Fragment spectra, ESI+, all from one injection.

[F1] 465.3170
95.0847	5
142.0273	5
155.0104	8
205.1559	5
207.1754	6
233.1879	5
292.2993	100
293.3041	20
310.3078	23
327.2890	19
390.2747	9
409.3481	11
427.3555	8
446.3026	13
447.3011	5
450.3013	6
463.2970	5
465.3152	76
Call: Probably LPE O-18:2, C23H46NO6P, as [M+H]+. The selected precursor is its M+1 isotope peak. (p = 0.71). It comes off at 458 s.

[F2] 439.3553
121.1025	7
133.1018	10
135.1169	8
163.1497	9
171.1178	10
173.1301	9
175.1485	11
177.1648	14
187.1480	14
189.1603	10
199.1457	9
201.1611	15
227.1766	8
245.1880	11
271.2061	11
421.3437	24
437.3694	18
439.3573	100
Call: Ion formula C30H47O2+; adduct and structure open. It comes off at 461 s.

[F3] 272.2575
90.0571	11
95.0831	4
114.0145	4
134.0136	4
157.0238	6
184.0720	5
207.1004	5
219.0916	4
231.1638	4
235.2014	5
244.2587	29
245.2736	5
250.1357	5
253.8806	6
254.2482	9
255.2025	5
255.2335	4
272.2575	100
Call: Best ion formula, uncertain: C16H34NO2+. It comes off at 463 s.

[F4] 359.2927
81.0689	7 (C6H9+)
109.1002	6 (C8H13+)
121.1013	9 (C9H13+)
135.1153	7 (C10H15+)
147.1165	6 (C11H15+)
149.1311	9 (C11H17+)
163.1456	12
177.1637	6 (C13H21+)
181.1230	6
189.1621	8 (C14H21+)
195.1363	10 (C12H19O2+)
209.1523	8 (C13H21O2+)
223.1675	7 (C14H23O2+)
249.1859	6
263.2000	7 (C17H27O2+)
323.2734	9
341.2815	13 (C24H37O+)
359.2939	100 (precursor)
Call: [M+H-H2O]+ of C24H40O3; best candidate, uncertain: Lithocholic acid, CC(CCC(=O)O)C1CCC2C3CCC4CC(O)CCC4(C)C3CCC12C. Class: Steroids and steroid derivatives. (p = 0.52). It comes off at 465 s.
Possible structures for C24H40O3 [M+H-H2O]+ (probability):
Lithocholic acid, CC(CCC(=O)O)C1CCC2C3CCC4CC(O)CCC4(C)C3CCC12C: 52%
CC(CCC(=O)O)C1CCC2C3CCC4(O)CCCCC4(C)C3CCC12C: 4%
CC(CCC(=O)O)C1CCC2C3CCC4CCCC(O)C4(C)C3CCC12C: 4%
not listed: 40%

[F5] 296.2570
110.0602	3
123.1166	4
183.1720	3
228.9727	3
232.1599	4
250.2542	5
278.2464	100 (C18H32NO+)
279.2434	17
280.2366	3
296.2577	28 (precursor)
Call: Ion formula C18H34NO2+; adduct and structure open. A better scan would help confirm this. (p = 0.94). It comes off at 466 s.

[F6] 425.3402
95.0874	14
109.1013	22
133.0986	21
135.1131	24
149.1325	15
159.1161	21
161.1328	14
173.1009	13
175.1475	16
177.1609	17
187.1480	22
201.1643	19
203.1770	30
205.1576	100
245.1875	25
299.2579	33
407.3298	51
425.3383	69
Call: Likely formula C29H44O2 ([M+H]+, ion C29H45O2+). It comes off at 468 s.

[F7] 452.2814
81.0685	17 (C6H9+)
95.0843	24 (C7H11+)
120.0107	20 (C3H6NO2S+)
120.9941	13 (C3H5O3S+)
121.1006	8 (C9H13+)
123.1181	17
125.1312	8 (C9H17+)
138.0200	9
149.1291	16
155.0076	9
162.0216	100 (C5H8NO3S+)
180.0323	50 (C5H10NO4S+)
182.0937	9
187.1098	10
219.1415	10
433.2544	9
433.3604	10
437.3004	19
Call: Best ion formula, uncertain: C25H42NO4S+. (p = 0.82). It comes off at 470 s.
Possible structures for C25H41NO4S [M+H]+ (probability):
CC(=O)NC(CS(=O)CC=C(C)CCC=C(C)CCC=C(C)CCC=C(C)C)C(=O)O: 14%
not listed: 86%

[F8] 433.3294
109.1011	8 (C8H13+)
123.0798	5 (C8H11O+)
131.0871	5
147.1173	9
159.1146	9
161.1290	12
165.1270	5 (C11H17O+)
173.1357	7
255.2095	77 (C19H27+)
256.2152	13
273.2196	59 (C19H29O+)
274.2203	12
326.2626	6
357.2839	5
413.3383	6
415.3208	37
431.3779	8
433.3306	100 (precursor)
Call: Best ion formula, uncertain: C27H45O4+. A better scan would help confirm this. (p = 0.89). It comes off at 472 s.
Possible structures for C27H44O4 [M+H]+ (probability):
CC1COC(C2(O)OC3CC4C5CCC6CC(O)CCC6(C)C5CCC4(C)C3C2C)C1: 11%
CC1COC2(OC3CC4C5CCC6CC(O)CCC6(C)C5CCC4(C)C3C2C)C1CO: 9%
CC1C2C(CC3C4CCC5CC(O)CCC5(C)C4C(O)CC32C)OC12CCC(C)(C)O2: 6%
CC1COC2(OC3CC4C5CCC6CC(O)CCC6(C)C5CCC4(C)C3C2C)C(O)C1: 4%
not listed: 70%

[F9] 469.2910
85.0998	4 (C6H13+)
97.1023	5
98.9832	20 (H4O4P+)
100.1257	5
100.9880	3
109.1008	4
111.1114	4
155.0088	100 (C3H8O5P+)
173.0193	32 (C3H10O6P+)
189.1568	4
229.0471	51
270.1287	4
297.2844	6
395.2510	11
413.3811	5
466.3244	7
467.3221	4
469.2925	65 (precursor)
Call: Probably LPG O-16:1, C22H45O8P, as [M+H]+. (p = 0.90). It comes off at 473 s.

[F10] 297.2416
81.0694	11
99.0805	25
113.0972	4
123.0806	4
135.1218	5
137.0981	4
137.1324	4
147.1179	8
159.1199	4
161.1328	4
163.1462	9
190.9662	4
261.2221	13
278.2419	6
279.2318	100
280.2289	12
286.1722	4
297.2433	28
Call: Ion formula C18H33O3+; adduct and structure open. A better scan would help confirm this. It comes off at 473 s.

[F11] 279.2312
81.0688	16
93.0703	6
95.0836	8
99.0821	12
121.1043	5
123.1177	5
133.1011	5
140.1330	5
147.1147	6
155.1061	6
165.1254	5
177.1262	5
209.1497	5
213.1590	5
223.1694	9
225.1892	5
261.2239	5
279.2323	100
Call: By mass alone: 155.1061 C9H15O2+, 133.1011 C10H13+, 81.0688 C6H9+. It comes off at 476 s.

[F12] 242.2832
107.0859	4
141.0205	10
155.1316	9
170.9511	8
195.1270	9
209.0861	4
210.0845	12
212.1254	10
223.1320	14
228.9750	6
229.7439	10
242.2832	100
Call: Best ion formula, uncertain: C16H36N+. It comes off at 477 s.

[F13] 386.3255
117.0543	84 (C5H9O3+)
121.1021	6
123.0445	7
135.1164	16 (C10H15+)
146.0806	12 (C6H12NO3+)
149.0614	7
177.0917	6
180.1369	5 (C11H18NO+)
229.1899	5
279.2554	4
312.2844	6
315.2828	5
366.3283	12
367.3338	10
369.2917	6
370.2750	6
384.3457	23
386.3258	100 (precursor)
Call: Best ion formula, uncertain: C22H44NO4+. (p = 0.88). It comes off at 477 s.

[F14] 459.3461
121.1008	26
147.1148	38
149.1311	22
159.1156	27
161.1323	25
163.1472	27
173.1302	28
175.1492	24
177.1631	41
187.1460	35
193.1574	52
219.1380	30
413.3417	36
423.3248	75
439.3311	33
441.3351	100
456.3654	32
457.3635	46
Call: Ion formula C29H47O4+; adduct and structure open. It comes off at 478 s.

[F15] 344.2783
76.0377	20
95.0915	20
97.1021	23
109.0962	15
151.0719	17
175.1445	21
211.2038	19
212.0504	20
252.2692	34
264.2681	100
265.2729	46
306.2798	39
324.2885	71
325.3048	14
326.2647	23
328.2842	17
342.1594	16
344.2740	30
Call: Ion formula C19H38NO4+; adduct and structure open. Some main peaks are unassigned, so the spectrum may be mixed. It comes off at 478 s.

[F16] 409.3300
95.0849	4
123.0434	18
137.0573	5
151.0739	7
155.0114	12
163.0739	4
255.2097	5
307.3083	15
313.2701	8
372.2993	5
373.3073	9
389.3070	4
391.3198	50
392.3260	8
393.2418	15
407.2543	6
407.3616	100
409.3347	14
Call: Best ion formula, uncertain: C25H45O4+. Some main peaks are unassigned, so the spectrum may be mixed. It comes off at 479 s.

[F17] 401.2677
100.0789	7
109.0985	6
119.0887	6
129.0869	7
147.1226	8
151.0741	100 (C9H11O2+)
191.1078	49
204.1418	7
257.2255	6 (C19H29+)
264.2061	10 (C17H28O2+•)
267.1669	7
273.2321	7
373.2266	9
383.2244	6
385.1533	6
399.3031	8
399.3640	15
401.2660	68 (precursor)
Call: Likely formula C25H36O4 ([M+H]+, ion C25H37O4+). (p = 0.84). It comes off at 480 s.
Possible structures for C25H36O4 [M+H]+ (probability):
11'-carboxy-gamma-tocotrienol, CC(=CCCC1(C)CCc2cc(O)c(C)c(C)c2O1)CCC=C(C)CCC(=O)O: 21%
CCOC(=O)C(=CCCC(C)=CCc1cc(OC)ccc1OC)CCC=C(C)C: 8%
not listed: 71%

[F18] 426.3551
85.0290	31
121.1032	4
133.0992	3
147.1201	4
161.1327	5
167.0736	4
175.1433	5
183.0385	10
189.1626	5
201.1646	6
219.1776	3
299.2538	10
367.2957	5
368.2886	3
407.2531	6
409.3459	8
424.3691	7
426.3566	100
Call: Best ion formula, uncertain: C25H48NO4+. A better scan would help confirm this. It comes off at 483 s.

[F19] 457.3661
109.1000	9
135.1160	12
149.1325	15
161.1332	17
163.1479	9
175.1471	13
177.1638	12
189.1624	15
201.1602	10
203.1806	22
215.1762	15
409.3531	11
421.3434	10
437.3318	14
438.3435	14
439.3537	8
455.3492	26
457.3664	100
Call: Ion formula C30H49O3+; adduct and structure open. A better scan would help confirm this. It comes off at 483 s.

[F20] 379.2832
85.0949	3
95.0886	5
123.0436	100 (C7H7O2+)
124.0481	9
149.0587	6 (C9H9O2+)
163.0747	4 (C10H11O2+)
201.1669	4
281.2317	3
303.1863	3
333.2855	8
334.2767	6
361.2735	83 (C23H37O3+)
362.2771	13
377.2647	6
377.3527	4
379.2857	32 (precursor)
Call: Best ion formula, uncertain: C23H39O4+. A better scan would help confirm this. (p = 0.82). It comes off at 483 s.

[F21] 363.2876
111.1064	5
123.0437	100 (C7H7O2+)
124.0454	17
137.0614	6
138.0580	5
139.9476	5
149.0589	17 (C9H9O2+)
149.1126	9
161.1348	5
163.0740	37 (C10H11O2+)
303.2053	5
345.2789	80
346.2810	18
354.2150	5
361.1070	6
361.2345	12
361.2659	10
363.2862	48 (precursor)
Call: Likely formula C23H38O3 ([M+H]+, ion C23H39O3+). (p = 0.81). It comes off at 484 s.
Possible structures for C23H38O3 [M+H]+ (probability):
2-[(Z,2R)-2-hydroxyheptadec-8-enyl]benzene-1,4-diol, CCCCCCCCC=CCCCCCC(O)Cc1cc(O)ccc1O: 5%
5-[(Z,11S)-11-hydroxyheptadec-8-enyl]benzene-1,3-diol, CCCCCCC(O)CC=CCCCCCCCc1cc(O)cc(O)c1: 5%
Hansfordiol E, CC(O)CCCCCCC=CCCCCCCCc1cc(O)cc(O)c1: 4%
not listed: 86%

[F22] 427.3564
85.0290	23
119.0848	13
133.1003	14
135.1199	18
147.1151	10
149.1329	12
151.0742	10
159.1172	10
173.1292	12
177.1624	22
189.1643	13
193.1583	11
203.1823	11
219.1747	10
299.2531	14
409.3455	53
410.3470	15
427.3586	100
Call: Losses from the precursor: H2O to 409.3455. By mass alone: 133.1003 C10H13+, 119.0848 C9H11+. It comes off at 484 s.

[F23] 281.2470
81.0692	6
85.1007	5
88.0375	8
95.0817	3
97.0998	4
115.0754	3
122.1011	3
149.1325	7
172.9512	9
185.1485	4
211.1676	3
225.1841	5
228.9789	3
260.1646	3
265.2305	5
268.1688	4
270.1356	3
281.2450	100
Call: Best ion formula, uncertain: C18H33O2+. It comes off at 485 s.

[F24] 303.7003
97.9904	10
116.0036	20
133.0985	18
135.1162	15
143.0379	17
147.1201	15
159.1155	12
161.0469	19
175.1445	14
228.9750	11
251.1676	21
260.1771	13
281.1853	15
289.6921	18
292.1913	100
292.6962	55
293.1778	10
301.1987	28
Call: No confident match or formula. It comes off at 486 s.

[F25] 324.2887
81.0702	5 (C6H9+)
83.0869	1
95.0847	3 (C7H11+)
109.1003	3 (C8H13+)
135.1160	2 (C10H15+)
153.1264	1 (C10H17O+)
161.1296	2
163.1485	1
245.2288	2
247.2425	2
263.2375	5
265.2541	3
283.2621	9 (C18H35O2+)
284.2656	3
292.1924	2
306.2779	6 (C20H36NO+)
307.2647	5
324.2881	100 (precursor)
Call: Ion formula C20H38NO2+; adduct and structure open. A better scan would help confirm this. (p = 0.96). It comes off at 489 s.

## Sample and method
Sample origin: Mus musculus
Acquired on: maXis
Treatment: poly I:C, no Streptococcus
Material: feces
Study: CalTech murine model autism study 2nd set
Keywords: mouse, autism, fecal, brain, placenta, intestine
